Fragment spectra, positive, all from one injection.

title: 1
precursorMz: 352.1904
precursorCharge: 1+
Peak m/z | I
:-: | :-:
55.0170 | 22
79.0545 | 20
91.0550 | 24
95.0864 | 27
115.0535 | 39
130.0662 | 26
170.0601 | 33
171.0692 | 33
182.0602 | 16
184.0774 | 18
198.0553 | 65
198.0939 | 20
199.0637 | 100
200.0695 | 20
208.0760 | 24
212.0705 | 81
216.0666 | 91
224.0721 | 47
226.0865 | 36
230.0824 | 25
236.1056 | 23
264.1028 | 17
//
Best ion formula, uncertain: C22H26NO3+. Elutes at 13.0 min.

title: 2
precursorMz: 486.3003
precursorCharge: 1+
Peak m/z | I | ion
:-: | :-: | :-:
69.0694 | 23 | C5H9+
130.0650 | 67 | C9H8N+
198.1277 | 100 | C14H16N+
360.1966 | 8 | C24H26NO2+
416.2213 | 5 | C27H30NO3+ (loss of C5H10)
417.2276 | 5 | 
418.2367 | 17 | C27H32NO3+ (loss of C5H8)
486.3002 | 8 | C32H40NO3+ precursor
//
Best ion formula, uncertain: C32H40NO3+. Estimated probability 0.51. Elutes at 13.0 min.

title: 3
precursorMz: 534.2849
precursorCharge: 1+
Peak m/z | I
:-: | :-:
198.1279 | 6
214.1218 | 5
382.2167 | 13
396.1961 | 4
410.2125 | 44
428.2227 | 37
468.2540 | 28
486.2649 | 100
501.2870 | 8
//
Tentative formulas, best first: C27H45NNaO6S+ 0.15. Elutes at 13.0 min.

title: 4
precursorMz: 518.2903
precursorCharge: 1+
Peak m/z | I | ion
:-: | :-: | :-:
214.1219 | 66 | C14H16NO+
229.1216 | 12 | C15H17O2+
247.1332 | 10 | C15H19O3+
269.1552 | 3 | 
270.1476 | 4 | C17H20NO2+
287.1657 | 8 | C21H21N+•
305.1760 | 5 | 
392.1855 | 3 | C24H26NO4+
400.2267 | 4 | C27H30NO2+
428.2214 | 13 | C28H30NO3+ (loss of C4H10O2)
442.2385 | 27 | C29H32NO3+ (loss of C3H8O2)
446.2354 | 3 | 
460.2479 | 31 | C29H34NO4+ (loss of C3H6O)
482.2690 | 4 | C32H36NO3+ (loss of 2 H2O)
500.2788 | 17 | C32H38NO4+ (loss of H2O)
518.2901 | 100 | C32H40NO5+ precursor
//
Likely formula C32H39NO5 ([M+H]+, ion C32H40NO5+). Likely class: Naphthopyrans. Estimated probability 0.85. Elutes at 13.1 min.

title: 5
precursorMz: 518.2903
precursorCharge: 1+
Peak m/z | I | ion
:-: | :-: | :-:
214.1222 | 100 | C14H16NO+
229.1221 | 18 | C15H17O2+
247.1324 | 11 | C15H19O3+
428.2207 | 6 | C28H30NO3+ (loss of C4H10O2)
442.2383 | 38 | C29H32NO3+ (loss of C3H8O2)
460.2479 | 26 | C29H34NO4+ (loss of C3H6O)
500.2784 | 5 | C32H38NO4+ (loss of H2O)
518.2844 | 7 | C32H40NO5+ precursor
//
Likely formula C32H39NO5 ([M+H]+, ion C32H40NO5+). Likely class: Naphthopyrans. Estimated probability 0.84. Elutes at 13.1 min.

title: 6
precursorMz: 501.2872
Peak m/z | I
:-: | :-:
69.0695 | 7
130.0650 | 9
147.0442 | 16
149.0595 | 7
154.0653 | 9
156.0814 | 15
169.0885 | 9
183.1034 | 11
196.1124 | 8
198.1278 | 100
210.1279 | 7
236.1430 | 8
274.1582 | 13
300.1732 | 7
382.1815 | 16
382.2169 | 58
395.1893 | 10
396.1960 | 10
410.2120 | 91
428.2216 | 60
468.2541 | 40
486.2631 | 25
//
Small ions: 154.0653 C11H8N+, 130.0650 C9H8N+, 69.0695 C5H9+. Elutes at 13.1 min.

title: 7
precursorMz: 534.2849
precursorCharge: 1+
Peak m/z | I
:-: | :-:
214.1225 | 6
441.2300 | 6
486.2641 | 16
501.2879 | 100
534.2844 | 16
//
Tentative formulas, best first: C27H45NNaO6S+ 0.12. Elutes at 13.1 min.

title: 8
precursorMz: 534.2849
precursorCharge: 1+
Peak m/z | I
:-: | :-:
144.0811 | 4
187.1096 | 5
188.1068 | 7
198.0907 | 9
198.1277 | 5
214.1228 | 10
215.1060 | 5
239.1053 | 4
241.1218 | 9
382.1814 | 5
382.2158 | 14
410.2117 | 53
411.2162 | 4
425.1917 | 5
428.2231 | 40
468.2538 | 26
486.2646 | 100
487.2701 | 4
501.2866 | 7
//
Tentative formulas, best first: C27H45NNaO6S+ 0.15. Elutes at 13.1 min.

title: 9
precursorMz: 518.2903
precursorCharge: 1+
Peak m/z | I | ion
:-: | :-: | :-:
59.0597 | 12 | 
214.1225 | 83 | C14H16NO+
227.1054 | 4 | C15H15O2+
229.1221 | 34 | C15H17O2+
247.1323 | 15 | C15H19O3+
287.1640 | 22 | C18H23O3+
305.1764 | 12 | C21H23NO+•
400.2280 | 4 | C27H30NO2+
428.2238 | 9 | 
442.2375 | 26 | C29H32NO3+ (loss of C3H8O2)
446.2313 | 6 | C28H32NO4+ (loss of C4H8O)
460.2484 | 43 | C29H34NO4+ (loss of C3H6O)
462.2268 | 6 | C28H32NO5+ (loss of C4H8)
482.2713 | 6 | 
500.2798 | 17 | C32H38NO4+ (loss of H2O)
518.2906 | 100 | C32H40NO5+ precursor
//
Likely formula C32H39NO5 ([M+H]+, ion C32H40NO5+). Likely class: Naphthopyrans. Estimated probability 0.85. Elutes at 13.1 min.

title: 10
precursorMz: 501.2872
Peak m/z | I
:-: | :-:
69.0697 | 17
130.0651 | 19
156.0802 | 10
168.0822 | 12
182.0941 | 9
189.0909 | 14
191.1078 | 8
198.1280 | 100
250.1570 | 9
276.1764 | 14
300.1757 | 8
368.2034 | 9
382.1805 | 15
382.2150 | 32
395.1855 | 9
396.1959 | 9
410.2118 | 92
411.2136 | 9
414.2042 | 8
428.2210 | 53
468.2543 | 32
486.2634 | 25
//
Small ions: 156.0802 C11H10N+, 130.0651 C9H8N+, 69.0697 C5H9+. Commonly read as 130.0651 (indole methylene), though other structures fit. Elutes at 13.1 min.

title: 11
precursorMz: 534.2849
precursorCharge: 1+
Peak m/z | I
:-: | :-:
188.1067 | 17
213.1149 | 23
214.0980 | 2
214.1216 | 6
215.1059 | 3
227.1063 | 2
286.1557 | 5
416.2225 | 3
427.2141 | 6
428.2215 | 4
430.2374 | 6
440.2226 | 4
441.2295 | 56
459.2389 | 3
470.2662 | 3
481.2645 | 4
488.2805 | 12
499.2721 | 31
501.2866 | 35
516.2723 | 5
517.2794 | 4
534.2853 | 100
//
Precursor loses CH2O2 to 488.2805. Tentative formulas, best first: C32H40NO6+ 0.87. Under C32H40NO6+: fragments: 516.2723 C32H38NO5+, 488.2805 C31H38NO4+, 470.2662 C31H36NO3+, 440.2226 C29H30NO3+, 430.2374 C28H32NO3+, 428.2215 C28H30NO3+, 416.2225 C27H30NO3+, 227.1063 C15H15O2+, 215.1059 C14H15O2+, 214.1216 C14H16NO+, 188.1067 C12H14NO+. Elutes at 13.2 min.

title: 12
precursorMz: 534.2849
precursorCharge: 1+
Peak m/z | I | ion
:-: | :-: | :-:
188.1070 | 84 | C12H14NO+
198.0910 | 13 | C13H12NO+
199.1116 | 6 | C14H15O+
213.1145 | 41 | C14H15NO+•
214.0983 | 5 | 
214.1216 | 24 | C14H16NO+
215.1070 | 6 | C14H15O2+
228.1144 | 12 | C15H16O2+•
241.1242 | 9 | 
426.2062 | 12 | 
428.2199 | 9 | C28H30NO3+
430.2360 | 28 | C28H32NO3+
440.2208 | 6 | C29H30NO3+ (loss of C3H10O3)
441.2306 | 75 | C29H31NO3+•
458.2322 | 7 | C29H32NO4+ (loss of C3H8O2)
470.2671 | 5 | C31H36NO3+ (loss of CH2O2 + H2O)
481.2599 | 7 | 
486.2636 | 17 | C31H36NO4+ (loss of CH4O2)
488.2781 | 6 | C31H38NO4+ (loss of CH2O2)
501.2871 | 100 | 
516.2740 | 7 | C32H38NO5+ (loss of H2O)
534.2834 | 12 | C32H40NO6+ precursor
//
Best ion formula, uncertain: C32H40NO6+. Estimated probability 0.51. Elutes at 13.2 min.

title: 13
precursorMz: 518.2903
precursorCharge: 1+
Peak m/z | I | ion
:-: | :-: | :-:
59.0600 | 4 | 
214.1226 | 100 | C14H16NO+
229.1226 | 71 | C15H17O2+
247.1325 | 20 | C15H19O3+
269.1534 | 4 | C18H21O2+
287.1642 | 26 | C18H23O3+
305.1735 | 7 | C18H25O4+
428.2220 | 7 | C28H30NO3+ (loss of C4H10O2)
442.2371 | 19 | C29H32NO3+ (loss of C3H8O2)
446.2325 | 9 | C28H32NO4+ (loss of C4H8O)
460.2486 | 54 | C29H34NO4+ (loss of C3H6O)
500.2795 | 12 | C32H38NO4+ (loss of H2O)
518.2903 | 72 | C32H40NO5+ precursor
//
Likely formula C32H39NO5 ([M+H]+, ion C32H40NO5+). Likely class: Naphthopyrans. Estimated probability 0.86. Elutes at 13.2 min.

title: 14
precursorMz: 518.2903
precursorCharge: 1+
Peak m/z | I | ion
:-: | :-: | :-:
214.1227 | 100 | C14H16NO+
215.1076 | 6 | 
227.1062 | 6 | C15H15O2+
229.1220 | 34 | C15H17O2+
247.1325 | 9 | C15H19O3+
442.2369 | 23 | C29H32NO3+ (loss of C3H8O2)
460.2479 | 24 | C29H34NO4+ (loss of C3H6O)
500.2787 | 5 | C32H38NO4+ (loss of H2O)
//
Likely formula C32H39NO5 ([M+H]+, ion C32H40NO5+). Likely class: Naphthopyrans. Estimated probability 0.85. Elutes at 13.2 min.

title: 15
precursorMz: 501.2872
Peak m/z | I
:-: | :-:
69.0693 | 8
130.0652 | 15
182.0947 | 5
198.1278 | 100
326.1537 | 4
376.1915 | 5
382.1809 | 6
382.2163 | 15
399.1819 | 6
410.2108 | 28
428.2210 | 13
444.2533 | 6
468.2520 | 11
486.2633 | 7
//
Small ions: 130.0652 C9H8N+, 69.0693 C5H9+. Elutes at 13.2 min.

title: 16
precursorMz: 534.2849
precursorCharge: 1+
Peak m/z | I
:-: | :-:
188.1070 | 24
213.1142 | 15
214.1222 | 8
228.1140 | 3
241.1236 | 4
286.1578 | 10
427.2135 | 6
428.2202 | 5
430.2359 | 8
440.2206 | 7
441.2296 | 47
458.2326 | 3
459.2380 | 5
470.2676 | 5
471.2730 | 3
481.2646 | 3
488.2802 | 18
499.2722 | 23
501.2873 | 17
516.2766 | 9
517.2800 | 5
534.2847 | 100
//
Precursor loses CH2O2 to 488.2802. Tentative formulas, best first: C32H40NO6+ 0.88. Under C32H40NO6+: peaks explained: 488.2802 C31H38NO4+, 470.2676 C31H36NO3+, 458.2326 C29H32NO4+, 440.2206 C29H30NO3+, 430.2359 C28H32NO3+, 428.2202 C28H30NO3+, 286.1578 C21H20N+, 214.1222 C14H16NO+, 188.1070 C12H14NO+. Elutes at 13.2 min.

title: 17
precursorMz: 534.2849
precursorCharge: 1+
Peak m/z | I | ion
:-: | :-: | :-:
188.1070 | 100 | C12H14NO+
198.0923 | 7 | 
199.1121 | 5 | C14H15O+
213.0909 | 8 | C14H13O2+
213.1143 | 28 | C14H15NO+•
214.1224 | 19 | C14H16NO+
227.1059 | 12 | C15H15O2+
228.1158 | 14 | 
240.1150 | 8 | 
286.1548 | 8 | 
382.2137 | 5 | 
416.2212 | 10 | C27H30NO3+
426.2072 | 8 | 
427.2130 | 8 | 
430.2387 | 44 | 
440.2253 | 5 | 
441.2294 | 56 | C29H31NO3+•
476.2399 | 5 | 
486.2656 | 13 | 
488.2807 | 8 | 
501.2865 | 54 | 
534.2850 | 17 | C32H40NO6+ precursor
//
Best ion formula, uncertain: C32H40NO6+. Estimated probability 0.51. Elutes at 13.2 min.

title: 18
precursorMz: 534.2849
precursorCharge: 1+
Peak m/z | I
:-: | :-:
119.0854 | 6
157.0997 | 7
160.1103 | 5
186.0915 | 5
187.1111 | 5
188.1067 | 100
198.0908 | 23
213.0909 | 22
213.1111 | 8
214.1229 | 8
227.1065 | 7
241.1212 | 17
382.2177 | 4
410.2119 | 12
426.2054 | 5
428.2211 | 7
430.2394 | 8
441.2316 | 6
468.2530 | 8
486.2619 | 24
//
Small ions: 119.0854 C9H11+. Tentative formulas, best first: C27H45NNaO6S+ 0.10. Elutes at 13.2 min.

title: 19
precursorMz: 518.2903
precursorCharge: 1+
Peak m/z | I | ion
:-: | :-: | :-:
214.1234 | 100 | 
215.1066 | 17 | C14H15O2+
227.1057 | 4 | C15H15O2+
229.1218 | 51 | C15H17O2+
233.1165 | 5 | C14H17O3+
241.1595 | 6 | 
247.1327 | 34 | C15H19O3+
287.1636 | 21 | C18H23O3+
305.1750 | 14 | C18H25O4+
428.2200 | 12 | C28H30NO3+ (loss of C4H10O2)
442.2357 | 16 | C29H32NO3+ (loss of C3H8O2)
446.2333 | 8 | C28H32NO4+ (loss of C4H8O)
460.2484 | 73 | C29H34NO4+ (loss of C3H6O)
482.2646 | 6 | 
500.2796 | 21 | C32H38NO4+ (loss of H2O)
518.2904 | 68 | C32H40NO5+ precursor
//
Likely formula C32H39NO5 ([M+H]+, ion C32H40NO5+). Likely class: Naphthopyrans. Estimated probability 0.85. Elutes at 13.2 min.

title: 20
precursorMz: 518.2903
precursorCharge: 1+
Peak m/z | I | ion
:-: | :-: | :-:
214.1226 | 100 | C14H16NO+
215.1072 | 5 | C14H15O2+
227.1059 | 7 | C15H15O2+
229.1225 | 39 | C15H17O2+
247.1334 | 11 | C15H19O3+
270.1480 | 4 | C17H20NO2+
390.1716 | 5 | 
442.2351 | 9 | C29H32NO3+ (loss of C3H8O2)
460.2472 | 33 | C29H34NO4+ (loss of C3H6O)
//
Likely formula C32H39NO5 ([M+H]+, ion C32H40NO5+). Likely class: Naphthopyrans. Estimated probability 0.83. Elutes at 13.2 min.

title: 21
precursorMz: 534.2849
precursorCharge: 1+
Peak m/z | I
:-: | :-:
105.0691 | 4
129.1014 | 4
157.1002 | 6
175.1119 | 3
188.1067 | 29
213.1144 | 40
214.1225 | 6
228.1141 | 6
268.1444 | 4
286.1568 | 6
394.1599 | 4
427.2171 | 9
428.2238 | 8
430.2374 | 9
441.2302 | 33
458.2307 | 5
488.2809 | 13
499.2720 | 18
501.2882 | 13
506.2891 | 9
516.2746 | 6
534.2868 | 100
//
Precursor loses H2O to 516.2746, CO to 506.2891. Small ions: 105.0691 C8H9+. Elutes at 13.3 min.

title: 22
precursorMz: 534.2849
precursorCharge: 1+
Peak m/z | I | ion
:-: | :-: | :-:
46.0649 | 6 | C2H8N+
160.0757 | 5 | C10H10NO+
188.1070 | 100 | C12H14NO+
198.0935 | 6 | 
213.1146 | 22 | C14H15NO+•
228.1176 | 5 | 
230.1187 | 4 | 
240.1160 | 5 | 
252.1366 | 4 | 
279.1623 | 6 | 
287.1268 | 7 | C17H19O4+
311.1623 | 6 | C20H23O3+
398.2079 | 4 | 
430.2388 | 25 | 
440.2274 | 10 | 
441.2299 | 38 | C29H31NO3+•
458.2309 | 6 | C29H32NO4+ (loss of C3H8O2)
470.2680 | 9 | C31H36NO3+ (loss of CH2O2 + H2O)
486.2635 | 7 | C31H36NO4+ (loss of CH4O2)
488.2798 | 6 | C31H38NO4+ (loss of CH2O2)
501.2883 | 19 | 
//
Best ion formula, uncertain: C32H40NO6+. Estimated probability 0.51. Elutes at 13.3 min.

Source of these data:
Organism or sample type: Aspergillus section Flavi
Instrument: Agilent Quadrupole Time-of-Flight LC/MS
Sample: time: 7 days; material: agar culture plugs; extract: isopropanol:ethyl acetate (1:3) with 1% formic acid; medium: Czapek yeast agar (CYA)
Dataset: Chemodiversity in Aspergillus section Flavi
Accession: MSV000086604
